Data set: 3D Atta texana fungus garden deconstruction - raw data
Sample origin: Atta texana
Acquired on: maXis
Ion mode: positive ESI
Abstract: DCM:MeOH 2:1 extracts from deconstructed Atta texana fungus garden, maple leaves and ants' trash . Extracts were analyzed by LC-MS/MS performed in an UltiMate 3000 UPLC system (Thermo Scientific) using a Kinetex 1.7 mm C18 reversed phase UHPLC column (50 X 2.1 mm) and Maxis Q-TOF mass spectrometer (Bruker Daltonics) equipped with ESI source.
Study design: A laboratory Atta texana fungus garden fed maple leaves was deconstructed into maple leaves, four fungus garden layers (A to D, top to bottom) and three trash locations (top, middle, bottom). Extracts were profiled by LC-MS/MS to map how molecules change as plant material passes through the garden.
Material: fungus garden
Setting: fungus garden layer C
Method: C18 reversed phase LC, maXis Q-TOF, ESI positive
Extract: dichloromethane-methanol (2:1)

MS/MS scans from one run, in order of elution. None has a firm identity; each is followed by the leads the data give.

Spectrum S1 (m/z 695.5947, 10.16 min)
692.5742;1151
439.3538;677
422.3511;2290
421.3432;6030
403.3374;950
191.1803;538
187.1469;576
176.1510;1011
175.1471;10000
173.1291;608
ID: Tentative composition C46H79O4+. A better scan would help confirm this.

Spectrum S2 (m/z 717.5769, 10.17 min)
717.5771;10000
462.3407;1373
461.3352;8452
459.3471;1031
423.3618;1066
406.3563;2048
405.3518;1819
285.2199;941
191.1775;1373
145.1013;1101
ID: Tentative composition C46H78NaO4+. This ion alone may not settle the call.

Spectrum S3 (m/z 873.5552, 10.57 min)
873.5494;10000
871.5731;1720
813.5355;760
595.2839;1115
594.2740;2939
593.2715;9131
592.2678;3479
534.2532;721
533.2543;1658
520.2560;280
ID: Likely siloxane background ion. A better scan would help confirm this.

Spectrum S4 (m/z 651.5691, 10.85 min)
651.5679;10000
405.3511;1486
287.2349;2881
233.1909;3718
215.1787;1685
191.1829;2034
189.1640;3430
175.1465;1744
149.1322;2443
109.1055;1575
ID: Tentative composition C44H75O3+.

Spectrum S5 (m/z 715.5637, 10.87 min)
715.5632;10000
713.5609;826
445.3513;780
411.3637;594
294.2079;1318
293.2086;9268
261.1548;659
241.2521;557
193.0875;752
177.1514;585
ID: Tentative composition C46H76NaO4+. A better scan would help confirm this.

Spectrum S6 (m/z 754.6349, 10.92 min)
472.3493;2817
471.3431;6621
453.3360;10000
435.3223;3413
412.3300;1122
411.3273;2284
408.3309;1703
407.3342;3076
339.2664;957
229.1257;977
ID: C48H84NO5+; most likely C48H80O5 as [M+NH4]+. No structure assigned.

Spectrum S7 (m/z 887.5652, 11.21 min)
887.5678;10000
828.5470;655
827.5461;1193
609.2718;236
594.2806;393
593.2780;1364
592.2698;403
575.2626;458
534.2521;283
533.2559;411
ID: Precursor loses C2H4O2 to 827.5461. Tentative composition C55H75N4O6+. A better scan would help confirm this.
Chance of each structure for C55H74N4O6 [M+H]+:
  Bacteriochlorophyll B, CC=C1c2cc3[nH]c4c(c3C)C(=O)C(C(=O)OC)c4c3nc(cc4[nH]c(cc(n2)C1C)c(C(C)=O)c4C)C(C)C3CCC(=O)OCC=C(C)CCCC(C)CCCC(C)CCCC(C)C 0.06
  C=Cc1c(C)c2cc3nc(c4c5[nH]c(cc6nc(cc1[nH]2)C(=CO)C6CC)c(C)c5C(=O)C4C(=O)OC)C(CCC(=O)OCC=C(C)CCCC(C)CCCC(C)CCCC(C)C)C3C 0.05
  C=Cc1c(=CO)c2cc3nc(c4c5nc(cc6[nH]c(cc1[nH]2)c(C)c6CC)=C(C)C5=C(O)C4C(=O)OC)C(CCC(=O)OCC=C(C)CCCC(C)CCCC(C)CCCC(C)C)C3C 0.04
  C=Cc1c(C)c2cc3nc(c4c5[nH]c(cc6nc(cc1[nH]2)C(CO)=C6CC)c(C)c5C(O)=C4C(=O)OC)C(CCC(=O)OCC=C(C)CCCC(C)CCCC(C)CCCC(C)C)C3C 0.04
  something else 0.81

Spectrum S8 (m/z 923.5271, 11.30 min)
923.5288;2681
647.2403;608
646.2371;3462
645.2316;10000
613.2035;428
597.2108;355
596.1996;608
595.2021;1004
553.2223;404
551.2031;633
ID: C55H72N4NaO7+; most likely C55H72N4O7 as [M+Na]+. No structure assigned. A better scan would help confirm this.

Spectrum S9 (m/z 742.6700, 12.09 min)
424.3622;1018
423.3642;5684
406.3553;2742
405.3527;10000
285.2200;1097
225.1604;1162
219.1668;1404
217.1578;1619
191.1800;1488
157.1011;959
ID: C48H88NO4+; most likely C48H84O4 as [M+NH4]+. No structure assigned.
Chance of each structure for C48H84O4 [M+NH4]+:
  CCCCCCCCCCCCCCCCCC(=O)OC1CCC2(C)C(CCC3(C)C2CCC2C4C(C)C(C)=CC(O)C4(C)C(O)CC23C)C1(C)C 0.10
  C=C(C)C1CCC2(C)CC(O)C3(C)C(CCC4C5(C)CCC(OC(=O)CCCCCCCCCCCCCCCCC)C(C)(C)C5CC(O)C43C)C12 0.08
  CCCCCCCCCCCCCCCCCC(=O)OC1CCC2(C)C(CCC3(C)C2CCC2C4C(C)C(CO)=CCC4(C)C(O)CC23C)C1(C)C 0.06
  C=C(C)C1CCC2(CO)C(O)CC3(C)C(CCC4C5(C)CCC(OC(=O)CCCCCCCCCCCCCCCCC)C(C)(C)C5CCC43C)C12 0.04
  something else 0.72

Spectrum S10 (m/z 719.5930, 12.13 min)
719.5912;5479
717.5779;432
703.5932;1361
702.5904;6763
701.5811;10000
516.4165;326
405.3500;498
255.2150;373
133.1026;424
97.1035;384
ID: Precursor loses H2O to 701.5811. C46H80NaO4+; most likely C46H80O4 as [M+Na]+. No structure assigned.

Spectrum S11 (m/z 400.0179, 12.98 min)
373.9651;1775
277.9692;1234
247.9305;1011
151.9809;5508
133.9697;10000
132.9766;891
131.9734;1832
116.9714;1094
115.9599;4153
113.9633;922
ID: Likely inorganic or metal-containing ion.
